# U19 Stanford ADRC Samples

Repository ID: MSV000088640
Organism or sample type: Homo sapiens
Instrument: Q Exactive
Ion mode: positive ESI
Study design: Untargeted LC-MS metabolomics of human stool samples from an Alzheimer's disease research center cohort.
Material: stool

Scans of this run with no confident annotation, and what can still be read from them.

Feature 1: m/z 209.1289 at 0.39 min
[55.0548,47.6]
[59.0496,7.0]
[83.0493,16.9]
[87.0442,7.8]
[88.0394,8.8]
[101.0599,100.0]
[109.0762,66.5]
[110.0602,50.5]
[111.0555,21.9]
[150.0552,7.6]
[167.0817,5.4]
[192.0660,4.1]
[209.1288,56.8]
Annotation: Best ion formula, uncertain: C11H17N2O2+. Confidence 0.84.
Peak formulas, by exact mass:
- 55.0548 C4H7+
- 59.0496 C3H7O+
- 83.0493 C5H7O+
- 87.0442 C4H7O2+
- 88.0394 C3H6NO2+
- 101.0599 C5H9O2+
- 109.0762 C6H9N2+
- 110.0602 C6H8NO+ (loss of C5H9NO)
- 111.0555 C5H7N2O+ (loss of C6H10O)
- 150.0552 C8H8NO2+ (loss of C3H9N)
- 167.0817 C8H11N2O2+ (loss of C3H6)
- 209.1288 C11H17N2O2+ (precursor)

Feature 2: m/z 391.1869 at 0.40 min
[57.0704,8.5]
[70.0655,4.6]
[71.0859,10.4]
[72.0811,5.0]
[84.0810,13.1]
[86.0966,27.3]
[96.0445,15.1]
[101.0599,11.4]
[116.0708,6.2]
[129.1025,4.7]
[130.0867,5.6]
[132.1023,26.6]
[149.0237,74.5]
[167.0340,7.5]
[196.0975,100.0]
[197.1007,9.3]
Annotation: Best ion formula, uncertain: C20H27N2O6+. Confidence 0.51.
Peak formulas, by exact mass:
- 57.0704 C4H9+
- 70.0655 C4H8N+
- 71.0859 C5H11+
- 72.0811 C4H10N+
- 84.0810 C5H10N+
- 86.0966 C5H12N+
- 96.0445 C5H6NO+
- 101.0599 C5H9O2+
- 116.0708 C5H10NO2+
- 129.1025 C6H13N2O+
- 130.0867 C6H12NO2+
- 132.1023 C6H14NO2+
- 149.0237 C8H5O3+
- 167.0340 C8H7O4+
- 196.0975 C10H14NO3+

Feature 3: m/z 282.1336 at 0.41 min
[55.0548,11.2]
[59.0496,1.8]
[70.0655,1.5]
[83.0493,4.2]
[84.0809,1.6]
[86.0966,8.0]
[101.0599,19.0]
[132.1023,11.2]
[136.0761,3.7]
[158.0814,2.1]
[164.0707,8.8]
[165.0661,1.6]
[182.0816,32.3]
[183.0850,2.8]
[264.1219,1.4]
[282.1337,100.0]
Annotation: Best ion formula, uncertain: C14H20NO5+. A better scan would help confirm this. Confidence 0.70.
Peak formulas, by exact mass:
- 55.0548 C4H7+
- 59.0496 C3H7O+
- 70.0655 C4H8N+
- 83.0493 C5H7O+
- 84.0809 C5H10N+
- 86.0966 C5H12N+
- 101.0599 C5H9O2+
- 132.1023 C6H14NO2+
- 136.0761 C8H10NO+
- 158.0814 C7H12NO3+
- 164.0707 C9H10NO2+
- 182.0816 C9H12NO3+
- 282.1337 C14H20NO5+ (precursor)

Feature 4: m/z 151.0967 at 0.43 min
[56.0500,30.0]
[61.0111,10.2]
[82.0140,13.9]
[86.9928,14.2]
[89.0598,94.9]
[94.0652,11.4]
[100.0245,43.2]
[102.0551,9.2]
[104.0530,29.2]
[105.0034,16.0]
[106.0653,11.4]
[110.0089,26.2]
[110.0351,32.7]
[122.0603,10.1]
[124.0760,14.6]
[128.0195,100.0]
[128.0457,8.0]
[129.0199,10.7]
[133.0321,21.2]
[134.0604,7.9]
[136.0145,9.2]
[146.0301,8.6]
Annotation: Composition C6H15O4+; not identified further. A better scan would help confirm this. Some main peaks are unassigned, so the spectrum may be mixed.

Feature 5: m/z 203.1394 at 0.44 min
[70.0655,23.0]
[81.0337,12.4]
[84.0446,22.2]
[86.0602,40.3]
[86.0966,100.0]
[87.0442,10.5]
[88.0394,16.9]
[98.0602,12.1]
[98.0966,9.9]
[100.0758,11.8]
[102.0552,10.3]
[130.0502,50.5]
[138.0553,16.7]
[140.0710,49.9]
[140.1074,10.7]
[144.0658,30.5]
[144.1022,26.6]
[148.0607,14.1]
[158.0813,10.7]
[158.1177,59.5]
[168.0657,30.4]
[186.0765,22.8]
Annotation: Likely formula C9H18N2O3 ([M+H]+, ion C9H19N2O3+). Class: Carboxylic acids and derivatives. Confidence 0.77.
Peak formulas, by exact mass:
- 70.0655 C4H8N+
- 81.0337 C5H5O+
- 84.0446 C4H6NO+
- 86.0602 C4H8NO+
- 86.0966 C5H12N+
- 87.0442 C4H7O2+
- 88.0394 C3H6NO2+
- 98.0602 C5H8NO+
- 98.0966 C6H12N+
- 100.0758 C5H10NO+
- 102.0552 C4H8NO2+
- 130.0502 C5H8NO3+ (loss of C4H11N)
- 140.0710 C7H10NO2+ (loss of C2H9NO)
- 140.1074 C8H14NO+ (loss of CH5NO2)
- 144.0658 C6H10NO3+ (loss of C3H9N)
- 144.1022 C7H14NO2+ (loss of C2H5NO)
- 158.0813 C7H12NO3+ (loss of C2H7N)
- 158.1177 C8H16NO2+ (loss of CH3NO)

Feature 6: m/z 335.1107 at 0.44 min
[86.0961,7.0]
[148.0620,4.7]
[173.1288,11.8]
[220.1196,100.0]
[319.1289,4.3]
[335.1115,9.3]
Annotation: Best ion formula, uncertain: C12H24KO8+. Another ion of the same compound would help confirm this. Some main peaks are unassigned, so the spectrum may be mixed.

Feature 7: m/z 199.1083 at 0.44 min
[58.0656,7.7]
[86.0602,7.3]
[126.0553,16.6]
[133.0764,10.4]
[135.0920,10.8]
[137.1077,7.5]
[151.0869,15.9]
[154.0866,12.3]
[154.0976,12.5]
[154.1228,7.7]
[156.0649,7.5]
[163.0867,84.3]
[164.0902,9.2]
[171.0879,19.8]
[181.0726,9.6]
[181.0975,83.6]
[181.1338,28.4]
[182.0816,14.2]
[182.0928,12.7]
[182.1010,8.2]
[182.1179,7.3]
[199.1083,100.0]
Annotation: Likely formula C9H14N2O3 ([M+H]+, ion C9H15N2O3+). Confidence 0.88.
Structure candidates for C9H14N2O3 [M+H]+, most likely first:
- 8% 2-Methyl-3-(2',3',4'-trihydroxybutyl)pyrazine, Cc1nccnc1CC(O)C(O)CO
- 4% 4-(6-methylpyrazin-2-yl)butane-1,2,3-triol, Cc1cncc(CC(O)C(O)CO)n1
- 88% none of these
Peak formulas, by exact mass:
- 58.0656 C3H8N+
- 86.0602 C4H8NO+
- 126.0553 C6H8NO2+ (loss of C3H7NO)
- 133.0764 C8H9N2+ (loss of CH6O3)
- 135.0920 C8H11N2+ (loss of CH2O2 + H2O)
- 137.1077 C8H13N2+ (loss of CH2O3)
- 151.0869 C8H11N2O+ (loss of CH4O2)
- 154.0866 C8H12NO2+ (loss of CH3NO)
- 156.0649 C7H10NO3+ (loss of C2H5N)
- 163.0867 C9H11N2O+ (loss of 2 H2O)
- 181.0975 C9H13N2O2+ (loss of H2O)
- 182.0816 C9H12NO3+ (loss of NH3)
- 199.1083 C9H15N2O3+ (precursor)

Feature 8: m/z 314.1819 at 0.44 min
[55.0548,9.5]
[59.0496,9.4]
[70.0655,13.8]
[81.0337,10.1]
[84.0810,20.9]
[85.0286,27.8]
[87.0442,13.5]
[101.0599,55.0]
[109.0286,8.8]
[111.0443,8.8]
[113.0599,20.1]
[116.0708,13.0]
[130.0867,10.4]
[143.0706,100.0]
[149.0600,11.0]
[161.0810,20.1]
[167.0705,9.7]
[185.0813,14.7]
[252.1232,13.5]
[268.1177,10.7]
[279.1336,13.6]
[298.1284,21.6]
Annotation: Best ion formula, uncertain: C12H28NO8+. Confidence 0.81.
Peak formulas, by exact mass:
- 55.0548 C4H7+
- 59.0496 C3H7O+
- 81.0337 C5H5O+
- 85.0286 C4H5O2+
- 87.0442 C4H7O2+
- 101.0599 C5H9O2+
- 109.0286 C6H5O2+
- 111.0443 C6H7O2+
- 113.0599 C6H9O2+
- 143.0706 C7H11O3+
- 149.0600 C9H9O2+
- 161.0810 C7H13O4+
- 167.0705 C9H11O3+
- 185.0813 C9H13O4+
